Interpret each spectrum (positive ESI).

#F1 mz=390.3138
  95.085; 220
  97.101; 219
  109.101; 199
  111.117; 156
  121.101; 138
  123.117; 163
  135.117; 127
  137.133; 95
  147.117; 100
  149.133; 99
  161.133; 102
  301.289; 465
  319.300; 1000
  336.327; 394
By mass alone: 161.133 C12H17+, 149.133 C11H17+, 147.117 C11H15+, 137.133 C10H17+, 135.117 C10H15+, 123.117 C9H15+, 121.101 C9H13+, 111.117 C8H15+, 109.101 C8H13+, 97.101 C7H13+, 95.085 C7H11+. RT 8.4 min.

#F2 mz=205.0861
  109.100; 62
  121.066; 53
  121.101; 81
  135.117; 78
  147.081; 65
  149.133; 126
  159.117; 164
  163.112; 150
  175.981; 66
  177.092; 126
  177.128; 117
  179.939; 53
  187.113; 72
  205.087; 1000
Tentative composition C12H13O3+. A better scan would help confirm this. RT 8.6 min.

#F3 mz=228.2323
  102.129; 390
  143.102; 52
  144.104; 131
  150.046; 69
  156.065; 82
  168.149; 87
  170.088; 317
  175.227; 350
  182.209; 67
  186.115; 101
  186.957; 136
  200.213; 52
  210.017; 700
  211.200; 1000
Tentative composition C14H30NO+. RT 9.0 min.

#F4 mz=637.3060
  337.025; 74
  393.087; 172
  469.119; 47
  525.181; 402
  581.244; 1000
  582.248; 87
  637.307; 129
Tentative composition C33H51O8P2+. RT 7.7 min.
Chance of each structure for C33H50O8P2 [M+H]+: CC(C)(C)c1ccc(OP2(=O)OCC3(CO2)COP(=O)(Oc2ccc(C(C)(C)C)cc2C(C)(C)C)OC3)c(C(C)(C)C)c1 0.47; not listed 0.53
Peak formulas, by exact mass: 637.307 = precursor; 581.244 = C29H43O8P2+; 525.181 = C25H35O8P2+; 469.119 = C21H27O8P2+; 393.087 = C15H23O8P2+; 337.025 = C11H15O8P2+

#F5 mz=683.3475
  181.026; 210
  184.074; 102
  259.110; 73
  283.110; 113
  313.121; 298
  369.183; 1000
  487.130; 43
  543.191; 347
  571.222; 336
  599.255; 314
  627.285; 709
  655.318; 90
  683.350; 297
Tentative composition C35H57O9P2+. This ion alone may not settle the call. RT 8.7 min.
Peak formulas, by exact mass: 683.350 = precursor; 655.318 = C33H53O9P2+; 627.285 = C31H49O9P2+; 599.255 = C29H45O9P2+; 571.222 = C27H41O9P2+; 543.191 = C25H37O9P2+; 487.130 = C21H29O9P2+; 369.183 = C19H30O5P+; 313.121 = C15H22O5P+; 283.110 = C14H20O4P+; 259.110 = C12H20O4P+; 184.074 = C9H12O4+•; 181.026 = C5H10O5P+

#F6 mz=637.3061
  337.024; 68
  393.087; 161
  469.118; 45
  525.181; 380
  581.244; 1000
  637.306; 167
Neutral losses: C4H8 to 581.244. Tentative formulas, best first: C29H49O15+ (92% of fragment height). Top candidate: [M+H]+ of C29H48O15. Assuming C29H49O15+: main product ions: 581.244 C25H41O15+, 525.181 C21H33O15+, 469.118 C17H25O15+, 393.087 C11H21O15+, 337.024 C7H13O15+. RT 8.4 min.

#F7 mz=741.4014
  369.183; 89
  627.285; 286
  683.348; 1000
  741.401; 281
Tentative formulas, best first: C33H61N2O16+ (78% of fragment height). RT 8.5 min.

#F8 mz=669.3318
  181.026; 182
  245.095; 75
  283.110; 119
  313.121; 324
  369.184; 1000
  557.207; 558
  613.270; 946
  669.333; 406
Neutral losses: C4H8 to 613.270. Tentative formulas, best first: C34H55O9P2+ (100% of fragment height). RT 8.9 min.

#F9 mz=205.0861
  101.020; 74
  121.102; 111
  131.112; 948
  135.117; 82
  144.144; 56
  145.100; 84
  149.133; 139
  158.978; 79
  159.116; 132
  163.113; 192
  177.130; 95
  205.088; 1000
No annotation. RT 7.7 min.

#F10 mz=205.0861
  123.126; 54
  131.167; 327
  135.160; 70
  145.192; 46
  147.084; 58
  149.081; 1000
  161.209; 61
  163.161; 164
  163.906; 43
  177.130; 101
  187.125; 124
Tentative composition C12H13O3+. A better scan would help confirm this. Some main peaks are unassigned, so the spectrum may be mixed. RT 7.7 min.

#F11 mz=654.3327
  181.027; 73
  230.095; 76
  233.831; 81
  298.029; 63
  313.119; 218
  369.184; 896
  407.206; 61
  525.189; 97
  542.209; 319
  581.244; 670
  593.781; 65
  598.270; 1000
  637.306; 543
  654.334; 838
Tentative composition C33H54NO8P2+. A better scan would help confirm this. RT 8.1 min.
Peak formulas, by exact mass: 654.334 = precursor; 637.306 = C33H51O8P2+; 598.270 = C29H46NO8P2+; 581.244 = C29H43O8P2+; 542.209 = C25H38NO8P2+; 369.184 = C19H30O5P+; 313.119 = C15H22O5P+; 230.095 = C10H17NO3P+; 181.027 = C5H10O5P+

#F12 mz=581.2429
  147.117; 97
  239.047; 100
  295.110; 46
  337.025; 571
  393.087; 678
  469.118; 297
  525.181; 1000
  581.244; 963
Neutral losses: C4H8 to 525.181. By mass alone: 147.117 C11H15+. Tentative formulas, best first: C29H43O8P2+ (100% of fragment height). RT 8.0 min.

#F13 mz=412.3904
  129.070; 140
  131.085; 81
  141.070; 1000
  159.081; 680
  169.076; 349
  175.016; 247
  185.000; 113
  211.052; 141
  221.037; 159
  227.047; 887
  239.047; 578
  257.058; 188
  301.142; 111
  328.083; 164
By mass alone: 141.070 C11H9+, 131.085 C10H11+, 129.070 C10H9+. RT 7.7 min.

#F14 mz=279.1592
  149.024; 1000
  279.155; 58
[M+H]+ of C16H22O4; a weak lead is Dibutyl phthalate, CCCCOC(=O)c1ccccc1C(=O)OCCCC or something close to it. Likely class: Benzene and substituted derivatives. RT 8.2 min.
Chance of each structure for C16H22O4 [M+H]+: Dibutyl phthalate, CCCCOC(=O)c1ccccc1C(=O)OCCCC 0.52; Diisobutyl phthalate, CC(C)COC(=O)c1ccccc1C(=O)OCC(C)C 0.07; MEHP, CCCCC(CC)COC(=O)c1ccccc1C(=O)O 0.05; not listed 0.36
Peak formulas, by exact mass: 149.024 = C8H5O3+

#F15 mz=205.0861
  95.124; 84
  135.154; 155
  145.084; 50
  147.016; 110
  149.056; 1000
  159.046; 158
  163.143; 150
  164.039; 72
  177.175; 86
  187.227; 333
Tentative composition C12H13O3+. A better scan would help confirm this. Some main peaks are unassigned, so the spectrum may be mixed. RT 8.6 min.

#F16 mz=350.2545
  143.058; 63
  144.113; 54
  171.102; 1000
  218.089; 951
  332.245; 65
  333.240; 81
By mass alone: 144.113 C6H14N3O+. RT 7.5 min.

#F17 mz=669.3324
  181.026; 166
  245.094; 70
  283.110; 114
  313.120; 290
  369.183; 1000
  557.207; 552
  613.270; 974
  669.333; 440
Neutral losses: C4H8 to 613.270. Tentative formulas, best first: C41H46N2NaO5+ (100% of fragment height). RT 8.2 min.

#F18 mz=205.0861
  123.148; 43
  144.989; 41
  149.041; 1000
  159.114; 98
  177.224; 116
Composition C12H13O3+; not identified further. A better scan would help confirm this. Some main peaks are unassigned, so the spectrum may be mixed. RT 7.2 min.

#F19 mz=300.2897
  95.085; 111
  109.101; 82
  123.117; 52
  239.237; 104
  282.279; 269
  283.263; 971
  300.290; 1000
Likely Palmitoylethanolamide, CCCCCCCCCCCCCCCC(=O)NCCO or a close isomer (C18H37NO2, [M+H]+). Likely class: Organonitrogen compounds. RT 8.9 min.
Chance of each structure for C18H37NO2 [M+H]+: Palmitoylethanolamide, CCCCCCCCCCCCCCCC(=O)NCCO 0.74; 2-aminoethyl hexadecanoate, CCCCCCCCCCCCCCCC(=O)OCCN 0.04; not listed 0.22
Peak formulas, by exact mass: 300.290 = precursor; 283.263 = C18H35O2+; 282.279 = C18H36NO+; 239.237 = C16H31O+; 123.117 = C9H15+; 109.101 = C8H13+; 95.085 = C7H11+

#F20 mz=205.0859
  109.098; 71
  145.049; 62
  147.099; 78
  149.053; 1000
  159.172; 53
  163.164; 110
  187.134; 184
Tentative composition C12H13O3+. A better scan would help confirm this. Some main peaks are unassigned, so the spectrum may be mixed. RT 7.3 min.

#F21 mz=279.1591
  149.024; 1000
C16H23O4+; most likely C16H22O4 as [M+H]+. No structure assigned. Likely class: Benzene and substituted derivatives. RT 9.1 min.
Chance of each structure for C16H22O4 [M+H]+: Octyl hydrogen phthalate, CCCCCCCCOC(=O)c1ccccc1C(=O)O 0.32; Dibutyl phthalate, CCCCOC(=O)c1ccccc1C(=O)OCCCC 0.07; Diisobutyl phthalate, CC(C)COC(=O)c1ccccc1C(=O)OCC(C)C 0.06; not listed 0.55
Peak formulas, by exact mass: 149.024 = C8H5O3+

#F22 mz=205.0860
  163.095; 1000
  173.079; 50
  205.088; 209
Tentative composition C12H13O3+. A better scan would help confirm this. Some main peaks are unassigned, so the spectrum may be mixed. RT 8.4 min.

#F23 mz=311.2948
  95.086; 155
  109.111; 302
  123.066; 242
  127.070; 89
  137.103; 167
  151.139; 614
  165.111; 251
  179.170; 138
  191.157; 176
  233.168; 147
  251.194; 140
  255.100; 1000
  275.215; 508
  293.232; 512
Tentative composition C20H39O2+. Some main peaks are unassigned, so the spectrum may be mixed. RT 7.1 min.

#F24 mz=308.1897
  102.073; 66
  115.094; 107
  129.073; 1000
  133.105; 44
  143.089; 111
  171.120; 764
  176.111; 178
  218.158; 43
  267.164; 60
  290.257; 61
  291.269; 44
Tentative formulas, best first: C14H30NO4S+ (71% of fragment height). Top candidate: [M+H]+ of C14H29NO4S. Assuming C14H30NO4S+: peaks explained: 267.164 C12H27O4S+, 218.158 C11H24NOS+, 176.111 C8H18NOS+, 171.120 C10H19S+, 143.089 C8H15S+, 133.105 C7H17S+, 129.073 C7H13S+. RT 7.4 min.

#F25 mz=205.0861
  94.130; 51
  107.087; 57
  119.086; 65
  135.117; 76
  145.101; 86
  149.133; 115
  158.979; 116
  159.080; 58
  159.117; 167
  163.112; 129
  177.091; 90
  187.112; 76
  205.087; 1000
Tentative composition C12H13O3+. RT 9.0 min.

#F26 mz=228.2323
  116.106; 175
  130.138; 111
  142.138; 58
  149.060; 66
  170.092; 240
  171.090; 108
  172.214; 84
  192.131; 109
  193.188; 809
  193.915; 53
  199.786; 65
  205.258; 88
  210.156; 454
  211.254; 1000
Tentative composition C14H30NO+. A better scan would help confirm this. Some main peaks are unassigned, so the spectrum may be mixed. RT 8.8 min.

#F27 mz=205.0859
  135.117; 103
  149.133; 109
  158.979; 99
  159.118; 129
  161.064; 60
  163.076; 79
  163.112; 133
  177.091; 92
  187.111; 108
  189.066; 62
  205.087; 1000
Tentative composition C12H13O3+. A better scan would help confirm this. RT 7.3 min.

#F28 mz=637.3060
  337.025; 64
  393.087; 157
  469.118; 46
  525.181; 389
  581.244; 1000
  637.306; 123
Tentative composition C33H51O8P2+. This ion alone may not settle the call. RT 8.1 min.
Peak formulas, by exact mass: 637.306 = precursor; 581.244 = C29H43O8P2+; 525.181 = C25H35O8P2+; 469.118 = C21H27O8P2+; 393.087 = C15H23O8P2+; 337.025 = C11H15O8P2+

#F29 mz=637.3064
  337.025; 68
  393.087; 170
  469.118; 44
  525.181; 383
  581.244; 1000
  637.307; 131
Neutral losses: C4H8 to 581.244. Tentative formulas, best first: C29H49O15+ (92% of fragment height). Top candidate: [M+H]+ of C29H48O15. Assuming C29H49O15+: main product ions: 581.244 C25H41O15+, 525.181 C21H33O15+, 469.118 C17H25O15+, 393.087 C11H21O15+, 337.025 C7H13O15+. RT 8.2 min.

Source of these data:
Organism or sample type: Homo sapiens
Mass spectrometer: LTQ Velos ETD
This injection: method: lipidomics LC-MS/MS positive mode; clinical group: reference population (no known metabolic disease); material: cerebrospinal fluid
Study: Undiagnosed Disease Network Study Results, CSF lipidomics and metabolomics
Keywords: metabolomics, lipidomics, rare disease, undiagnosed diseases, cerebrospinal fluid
